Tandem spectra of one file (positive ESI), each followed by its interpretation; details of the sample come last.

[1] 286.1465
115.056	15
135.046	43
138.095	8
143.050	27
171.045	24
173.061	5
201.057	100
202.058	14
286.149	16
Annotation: The ion is C17H20NO3+. This scan alone may not settle the call. Eluted at 8.0 min.

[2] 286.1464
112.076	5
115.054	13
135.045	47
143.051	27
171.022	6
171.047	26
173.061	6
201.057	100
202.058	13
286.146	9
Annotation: The ion is C17H20NO3+. This scan alone may not settle the call. Eluted at 7.5 min.

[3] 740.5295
95.087	4	C7H11+
109.102	5	C8H13+
184.077	18	C12H10NO+
263.242	5
306.287	7
313.278	7
337.281	8
379.286	21	C23H39O4+
380.290	19	C19H43NO4P+
381.267	14
433.242	6
599.509	100	C39H67O4+
600.514	49
601.518	5
603.543	5
Annotation: The ion is C41H75NO8P+. Likely class: Glycerophospholipids. This scan alone may not settle the call. Eluted at 8.6 min.

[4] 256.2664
88.077	13	C4H10NO+
102.091	5	C5H12NO+
158.157	4
256.266	100	C16H34NO+ precursor
Annotation: C16H34NO+; most likely C16H33NO as [M+H]+. No structure assigned. This scan alone may not settle the call. Eluted at 8.3 min.

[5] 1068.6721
152.071	7	C8H10NO2+
220.038	12
250.049	5
448.127	4
466.135	9
603.541	100
604.543	43
605.543	10
822.572	18
823.576	10
1068.672	8	C53H99NO18P+ precursor
Annotation: C53H99NO18P+; most likely C53H98NO18P as [M+H]+. No structure assigned. This scan alone may not settle the call. Eluted at 9.4 min.

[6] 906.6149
188.093	5	C8H14NO4+
220.038	5
304.080	6
305.982	10
603.539	100	C39H71O4+
604.543	43
605.545	11
822.571	4
904.483	5
906.614	6	C47H89NO13P+ precursor
Annotation: [M+H]+ of C47H88NO13P; a weak lead is CCCCCC=CCC=CCCCCCCCC(=O)OC(COC(=O)CCCCCCCCCCCCCCCCC)COP(=O)(O)OCCNCC1(O)OCC(O)C(O)C1O or something close to it. Likely class: Glycerophospholipids. Eluted at 9.6 min.
Possible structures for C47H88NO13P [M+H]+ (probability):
- CCCCCC=CCC=CCCCCCCCC(=O)OC(COC(=O)CCCCCCCCCCCCCCCCC)COP(=O)(O)OCCNCC1(O)OCC(O)C(O)C1O (29%)
- none of these (71%)

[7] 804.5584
86.098	7	C5H12N+
146.983	75
164.992	4	C2H7NaO5P+
184.074	34
263.241	4
465.240	6
599.507	23
600.512	12
621.491	66
622.492	29
623.501	8
745.484	67	C41H71NaO8P+ (loss of C3H9N)
746.490	29
747.491	8
804.559	100	C44H80NNaO8P+ precursor
Annotation: Tentatively the lipid PC 36:4 (C44H80NO8P, [M+Na]+). Eluted at 9.3 min.

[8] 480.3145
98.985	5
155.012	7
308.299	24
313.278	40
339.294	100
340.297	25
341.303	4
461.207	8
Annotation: The ion is C23H47NO7P+. Some main peaks are unassigned, so the spectrum may be mixed. Eluted at 7.1 min.

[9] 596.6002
109.101	5	C8H13+
123.118	5	C9H15+
238.252	37	C16H32N+
256.265	52	C16H34NO+
257.263	6
274.275	21	C16H36NO2+
310.313	7	C20H40NO+
340.360	34	C22H46NO+
341.361	6
560.587	7
578.590	100	C38H76NO2+ (loss of H2O)
579.592	44
580.599	7
596.605	12
Annotation: Tentatively the lipid Cer 38:0;O2 (C38H77NO3, [M+H]+). Eluted at 10.7 min.

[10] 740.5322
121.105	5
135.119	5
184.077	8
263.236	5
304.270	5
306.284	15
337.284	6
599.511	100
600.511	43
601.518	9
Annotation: The ion is C41H75NO8P+. This scan alone may not settle the call. Eluted at 8.0 min.

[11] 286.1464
112.077	7	C6H10NO+
115.052	12	C9H7+
135.045	37	C8H7O2+
143.051	26
171.044	17	C11H7O2+
173.062	4	C11H9O2+
201.056	100	C12H9O3+ (loss of C5H11N)
202.060	10
284.296	6
286.147	11	C17H20NO3+ precursor
Annotation: The ion is C17H20NO3+. Likely class: Benzodioxoles. This scan alone may not settle the call. Eluted at 9.1 min.

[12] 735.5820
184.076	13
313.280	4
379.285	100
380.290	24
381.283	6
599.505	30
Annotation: Best ion formula, uncertain: C42H80NaO8+. This scan alone may not settle the call. Eluted at 8.6 min.

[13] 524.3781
104.108	21	C5H14NO+
125.001	5	C2H6O4P+
184.075	100
185.078	7
506.368	4
524.378	25
Annotation: Best ion formula, uncertain: C26H55NO7P+. This scan alone may not settle the call. Eluted at 7.6 min.

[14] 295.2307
79.056	15	C6H7+
81.034	37	C5H5O+
81.071	17	C6H9+
83.050	13	C5H7O+
91.055	12	C7H7+
93.070	20	C7H9+
95.050	29	C6H7O+
95.087	20	C7H11+
105.047	10
105.070	29	C8H9+
107.086	33	C8H11+
109.067	9	C7H9O+
109.102	22	C8H13+
117.071	8	C9H9+
119.087	30	C9H11+
121.106	12
123.115	8	C9H15+
133.103	44
135.118	19	C10H15+
147.119	16
151.113	100	C10H15O+
153.128	9	C10H17O+
161.136	18
165.128	51	C11H17O+
175.149	11	C13H19+
179.145	20
249.225	21
277.221	26
Annotation: Best ion formula, uncertain: C18H31O3+. This scan alone may not settle the call. Eluted at 7.3 min.

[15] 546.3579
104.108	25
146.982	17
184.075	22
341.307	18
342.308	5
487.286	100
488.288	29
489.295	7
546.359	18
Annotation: Tentatively the lipid LPC 18:0 (C26H54NO7P, [M+Na]+). Eluted at 7.6 min.

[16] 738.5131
95.088	7
120.966	25
123.117	7	C9H15+
135.120	7
164.008	57
184.075	25
239.242	5
263.244	6
265.258	6
304.260	5
306.282	39	C20H36NO+
307.281	9
308.294	12	C20H38NO+
313.274	9	C19H37O3+
337.281	9
339.285	6
575.508	32	C37H67O4+
576.506	17
597.489	47	C39H65O4+
598.496	18	C35H69NO4P+
599.509	50	C39H67O4+
600.513	25
601.456	7	C34H66O6P+
601.524	100	C39H69O4+
602.526	22
695.467	22	C39H68O8P+ (loss of C2H5N)
696.469	11
738.513	41	C41H73NO8P+ precursor
Annotation: Best ion formula, uncertain: C41H73NO8P+. Likely class: Glycerophospholipids. This scan alone may not settle the call. Eluted at 9.3 min.

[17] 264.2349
69.073	1
81.035	11	C5H5O+
81.071	4	C6H9+
86.097	5	C5H12N+
93.070	2	C7H9+
95.051	3	C6H7O+
95.086	5	C7H11+
109.102	3	C8H13+
110.098	2	C7H12N+
112.077	13	C6H10NO+
113.074	2
119.085	2	C9H11+
124.115	7
134.101	2
138.094	9
139.099	2
140.112	2
153.119	2
164.110	2
166.123	3	C10H16NO+ (loss of C7H14)
179.144	7	C12H19O+ (loss of C5H11N)
180.140	2	C11H18NO+ (loss of C6H12)
236.238	6	C16H30N+ (loss of CO)
237.245	2
264.235	100	C17H30NO+ precursor
Annotation: Best ion formula, uncertain: C17H30NO+. This scan alone may not settle the call. Eluted at 7.9 min.

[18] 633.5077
211.207	4	C14H27O+
236.238	4
264.265	8
355.288	12	C21H39O4+
377.262	5	C21H38NaO4+
383.318	10	C23H43O4+
405.291	6
523.474	16
524.491	4
545.454	5
633.509	100	C37H70NaO6+ precursor
Annotation: C37H70NaO6+; most likely C37H70O6 as [M+Na]+. No structure assigned. Likely class: Glycerolipids. Eluted at 10.6 min.

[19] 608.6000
224.239	9	C15H30N+
236.238	100	C16H30N+
237.241	18
250.255	14	C17H32N+
254.248	20	C16H32NO+
590.591	8	C39H76NO2+ (loss of H2O)
Annotation: Tentatively the lipid Cer 39:1;O2 (C39H77NO3, [M+H]+). Eluted at 10.8 min.

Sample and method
Source given for the study: food metagenome
Mass spectrometer: maXis
Preparation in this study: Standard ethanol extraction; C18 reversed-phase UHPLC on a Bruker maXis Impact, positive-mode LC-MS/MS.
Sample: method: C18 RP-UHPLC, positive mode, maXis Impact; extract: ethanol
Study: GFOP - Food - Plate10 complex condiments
